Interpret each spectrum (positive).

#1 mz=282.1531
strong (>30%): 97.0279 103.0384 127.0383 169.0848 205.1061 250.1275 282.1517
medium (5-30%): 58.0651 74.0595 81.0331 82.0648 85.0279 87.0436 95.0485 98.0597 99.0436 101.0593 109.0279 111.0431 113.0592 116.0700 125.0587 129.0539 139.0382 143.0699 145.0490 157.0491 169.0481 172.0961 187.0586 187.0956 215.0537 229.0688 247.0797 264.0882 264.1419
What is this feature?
Ion formula probably C11H24NO7+. (p = 0.84). Retention time: 1.1 min.
Peak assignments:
  282.1517 = precursor
  264.1419 = C11H22NO6+
  250.1275 = C10H20NO6+
  205.1061 = C9H17O5+
  187.0956 = C9H15O4+
  187.0586 = C8H11O5+
  172.0961 = C8H14NO3+
  169.0848 = C9H13O3+
  169.0481 = C8H9O4+
  145.0490 = C6H9O4+
  143.0699 = C7H11O3+
  139.0382 = C7H7O3+
  129.0539 = C6H9O3+
  127.0383 = C6H7O3+
  125.0587 = C7H9O2+
  116.0700 = C5H10NO2+
  113.0592 = C6H9O2+
  111.0431 = C6H7O2+
  109.0279 = C6H5O2+
  103.0384 = C4H7O3+
  101.0593 = C5H9O2+
  99.0436 = C5H7O2+
  98.0597 = C5H8NO+
  97.0279 = C5H5O2+
  95.0485 = C6H7O+
  87.0436 = C4H7O2+
  85.0279 = C4H5O2+
  82.0648 = C5H8N+
  81.0331 = C5H5O+
  74.0595 = C3H8NO+
  58.0651 = C3H8N+

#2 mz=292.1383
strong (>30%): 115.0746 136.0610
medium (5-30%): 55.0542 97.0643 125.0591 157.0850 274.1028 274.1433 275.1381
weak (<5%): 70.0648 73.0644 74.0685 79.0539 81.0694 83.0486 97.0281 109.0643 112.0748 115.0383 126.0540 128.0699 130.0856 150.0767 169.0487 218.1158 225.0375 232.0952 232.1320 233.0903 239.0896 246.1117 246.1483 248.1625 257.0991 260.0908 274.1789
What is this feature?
By mass alone: 157.0850 C8H13O3+, 136.0610 C5H6N5+, 125.0591 C7H9O2+, 115.0746 C6H11O2+, 97.0643 C6H9O+, 55.0542 C4H7+. No confident formula. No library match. Retention time: 2.6 min.

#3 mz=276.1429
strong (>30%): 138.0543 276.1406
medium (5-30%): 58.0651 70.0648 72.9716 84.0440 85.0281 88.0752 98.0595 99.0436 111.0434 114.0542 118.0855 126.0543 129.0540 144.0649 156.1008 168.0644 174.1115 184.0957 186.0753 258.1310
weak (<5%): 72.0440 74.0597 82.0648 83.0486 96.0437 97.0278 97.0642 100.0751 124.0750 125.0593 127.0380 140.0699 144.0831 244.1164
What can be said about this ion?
By mass alone: 174.1115 C8H16NO3+, 156.1008 C8H14NO2+, 144.0649 C6H10NO3+, 129.0540 C6H9O3+, 126.0543 C6H8NO2+, 118.0855 C5H12NO2+, 114.0542 C5H8NO2+, 111.0434 C6H7O2+, 99.0436 C5H7O2+, 98.0595 C5H8NO+, 88.0752 C4H10NO+, 85.0281 C4H5O2+, 84.0440 C4H6NO+, 70.0648 C4H8N+, 58.0651 C3H8N+. No confident formula. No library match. Retention time: 1.5 min.

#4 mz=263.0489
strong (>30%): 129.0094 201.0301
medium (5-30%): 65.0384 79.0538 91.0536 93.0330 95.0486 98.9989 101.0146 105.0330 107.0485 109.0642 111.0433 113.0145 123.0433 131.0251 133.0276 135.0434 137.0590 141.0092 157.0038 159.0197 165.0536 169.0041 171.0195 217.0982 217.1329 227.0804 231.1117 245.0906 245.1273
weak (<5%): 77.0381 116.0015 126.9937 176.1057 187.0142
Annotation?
By mass alone: 137.0590 C8H9O2+, 123.0433 C7H7O2+, 111.0433 C6H7O2+, 109.0642 C7H9O+, 107.0485 C7H7O+, 95.0486 C6H7O+, 93.0330 C6H5O+, 91.0536 C7H7+, 79.0538 C6H7+, 65.0384 C5H5+. Tentative formulas, best first: C11H16ClO3S+ (score 0.08, explains 89%). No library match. Retention time: 2.3 min.

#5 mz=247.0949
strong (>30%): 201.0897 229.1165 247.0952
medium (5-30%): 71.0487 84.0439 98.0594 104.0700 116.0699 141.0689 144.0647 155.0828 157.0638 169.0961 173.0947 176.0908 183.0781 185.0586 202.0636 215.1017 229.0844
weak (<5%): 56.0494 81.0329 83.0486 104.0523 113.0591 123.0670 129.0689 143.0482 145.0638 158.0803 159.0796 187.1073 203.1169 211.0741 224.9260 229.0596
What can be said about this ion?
Ion formula probably C14H15O4+. Retention time: 2.1 min.

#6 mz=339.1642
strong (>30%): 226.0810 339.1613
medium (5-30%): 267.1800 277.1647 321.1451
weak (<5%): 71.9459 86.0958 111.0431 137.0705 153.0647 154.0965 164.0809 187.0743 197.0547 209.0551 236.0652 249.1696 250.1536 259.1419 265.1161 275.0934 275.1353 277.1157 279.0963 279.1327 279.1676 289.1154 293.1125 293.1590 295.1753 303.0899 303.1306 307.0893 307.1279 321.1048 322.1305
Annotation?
By mass alone: 154.0965 C7H12N3O+, 153.0647 C7H9N2O2+. No confident formula. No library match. Retention time: 2.5 min.

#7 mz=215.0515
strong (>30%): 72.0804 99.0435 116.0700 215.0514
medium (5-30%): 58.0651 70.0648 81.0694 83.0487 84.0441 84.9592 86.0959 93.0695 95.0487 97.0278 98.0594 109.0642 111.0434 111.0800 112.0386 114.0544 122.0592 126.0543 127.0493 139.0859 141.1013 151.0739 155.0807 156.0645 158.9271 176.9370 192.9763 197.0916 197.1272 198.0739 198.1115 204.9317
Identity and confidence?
By mass alone: 122.0592 C7H8NO+, 112.0386 C5H6NO2+, 99.0435 C5H7O2+, 83.0487 C5H7O+. No confident formula. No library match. Retention time: 1.5 min.

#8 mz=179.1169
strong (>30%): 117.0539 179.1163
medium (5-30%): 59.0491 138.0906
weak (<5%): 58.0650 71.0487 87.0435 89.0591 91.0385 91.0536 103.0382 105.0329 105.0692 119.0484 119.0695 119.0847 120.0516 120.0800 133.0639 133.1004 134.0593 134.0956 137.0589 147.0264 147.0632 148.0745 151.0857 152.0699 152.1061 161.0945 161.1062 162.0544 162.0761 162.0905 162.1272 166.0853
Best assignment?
Composition C10H15N2O+; not identified further. Retention time: 2.1 min.

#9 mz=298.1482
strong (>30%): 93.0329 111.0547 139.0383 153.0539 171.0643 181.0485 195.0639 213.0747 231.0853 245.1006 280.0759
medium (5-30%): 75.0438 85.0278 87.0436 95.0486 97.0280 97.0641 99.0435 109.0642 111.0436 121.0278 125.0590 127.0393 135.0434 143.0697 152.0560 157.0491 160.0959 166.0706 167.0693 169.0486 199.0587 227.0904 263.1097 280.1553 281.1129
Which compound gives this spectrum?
Ion formula probably C11H24NO8+. This ion alone may not settle the call. (p = 0.84). Retention time: 1.3 min.
Peak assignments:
  245.1006 = C11H17O6+
  231.0853 = C10H15O6+
  227.0904 = C11H15O5+
  213.0747 = C10H13O5+
  199.0587 = C9H11O5+
  195.0639 = C10H11O4+
  181.0485 = C9H9O4+
  171.0643 = C8H11O4+
  169.0486 = C8H9O4+
  167.0693 = C9H11O3+
  166.0706 = C5H12NO5+
  160.0959 = C7H14NO3+
  157.0491 = C7H9O4+
  153.0539 = C8H9O3+
  143.0697 = C7H11O3+
  139.0383 = C7H7O3+
  135.0434 = C8H7O2+
  125.0590 = C7H9O2+
  121.0278 = C7H5O2+
  111.0436 = C6H7O2+
  109.0642 = C7H9O+
  99.0435 = C5H7O2+
  97.0641 = C6H9O+
  97.0280 = C5H5O2+
  95.0486 = C6H7O+
  93.0329 = C6H5O+
  87.0436 = C4H7O2+
  85.0278 = C4H5O2+
  75.0438 = C3H7O2+

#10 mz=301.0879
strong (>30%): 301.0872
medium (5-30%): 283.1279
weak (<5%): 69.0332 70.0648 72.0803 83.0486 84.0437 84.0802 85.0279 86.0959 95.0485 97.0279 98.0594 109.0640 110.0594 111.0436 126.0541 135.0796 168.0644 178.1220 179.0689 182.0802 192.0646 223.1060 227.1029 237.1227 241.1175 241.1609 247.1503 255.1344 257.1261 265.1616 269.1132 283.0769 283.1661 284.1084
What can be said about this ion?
Composition C11H18NaO8+; not identified further. This ion alone may not settle the call. Retention time: 1.9 min.

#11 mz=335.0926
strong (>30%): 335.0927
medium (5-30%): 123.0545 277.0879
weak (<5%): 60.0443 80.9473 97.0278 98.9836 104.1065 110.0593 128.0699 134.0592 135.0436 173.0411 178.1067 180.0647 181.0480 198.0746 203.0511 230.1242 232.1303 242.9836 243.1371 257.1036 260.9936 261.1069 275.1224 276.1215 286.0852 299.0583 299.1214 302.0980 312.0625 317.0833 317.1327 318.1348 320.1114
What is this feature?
Precursor loses C5H8O4 to 203.0511, C6H10O5 to 173.0411. By mass alone: 128.0699 C6H10NO2+, 123.0545 C6H7N2O+, 104.1065 C5H14NO+, 97.0278 C5H5O2+, 60.0443 C2H6NO+. No confident formula. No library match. Retention time: 0.7 min.

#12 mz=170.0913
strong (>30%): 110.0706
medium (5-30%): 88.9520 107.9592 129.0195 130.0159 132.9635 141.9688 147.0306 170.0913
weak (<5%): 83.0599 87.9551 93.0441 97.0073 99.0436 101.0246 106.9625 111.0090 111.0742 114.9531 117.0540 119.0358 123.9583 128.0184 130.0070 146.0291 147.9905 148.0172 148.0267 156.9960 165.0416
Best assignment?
Ion formula probably C7H12N3O2+. This spectrum alone may not be enough to confirm it. (p = 0.72). Retention time: 0.6 min.
Ranked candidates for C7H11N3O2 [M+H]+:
  Histidine methyl ester, COC(=O)C(N)Cc1c[nH]cn1: 0.19
  CC(=O)OC(N)Cc1cnc[nH]1 (in silico): 0.03
  other: 0.78
Peak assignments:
  170.0913 = precursor
  110.0706 = C5H8N3+

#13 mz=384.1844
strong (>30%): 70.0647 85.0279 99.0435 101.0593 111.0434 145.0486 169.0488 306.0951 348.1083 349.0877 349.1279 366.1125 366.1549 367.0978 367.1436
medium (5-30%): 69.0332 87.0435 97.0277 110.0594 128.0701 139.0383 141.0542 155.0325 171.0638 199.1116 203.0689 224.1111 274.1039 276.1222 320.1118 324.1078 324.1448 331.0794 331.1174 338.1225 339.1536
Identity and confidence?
Ion formula probably C15H30NO10+. This ion alone may not settle the call. Retention time: 2.2 min.

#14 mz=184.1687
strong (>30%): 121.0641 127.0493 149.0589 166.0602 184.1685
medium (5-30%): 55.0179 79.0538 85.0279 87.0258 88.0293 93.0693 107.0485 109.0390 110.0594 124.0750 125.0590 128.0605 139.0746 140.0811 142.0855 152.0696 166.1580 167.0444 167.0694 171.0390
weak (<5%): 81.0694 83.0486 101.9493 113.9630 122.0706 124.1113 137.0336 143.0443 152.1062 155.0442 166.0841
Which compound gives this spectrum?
Ion formula probably C11H22NO+. This spectrum alone may not be enough to confirm it. Much of the strong signal is not assigned to this ion. Retention time: 2.5 min.

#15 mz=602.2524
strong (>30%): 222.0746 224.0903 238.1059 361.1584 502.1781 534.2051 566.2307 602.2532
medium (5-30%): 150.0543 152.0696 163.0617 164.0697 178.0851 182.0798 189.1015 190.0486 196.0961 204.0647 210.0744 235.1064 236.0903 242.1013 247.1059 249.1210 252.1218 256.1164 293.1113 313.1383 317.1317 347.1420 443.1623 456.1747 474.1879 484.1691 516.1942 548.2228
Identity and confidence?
Precursor loses 2 H2O to 566.2307. By mass alone: 152.0696 C8H10NO2+. Tentative formulas, best first: C26H40N3O13+ (score 0.34, explains 94%). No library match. Retention time: 2.4 min.

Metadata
Source given for the study: environmental samples
Sample metadata: method: laboratory 30; extract: PPL solid-phase extraction; material: algae extract 15% in marine DOM
Data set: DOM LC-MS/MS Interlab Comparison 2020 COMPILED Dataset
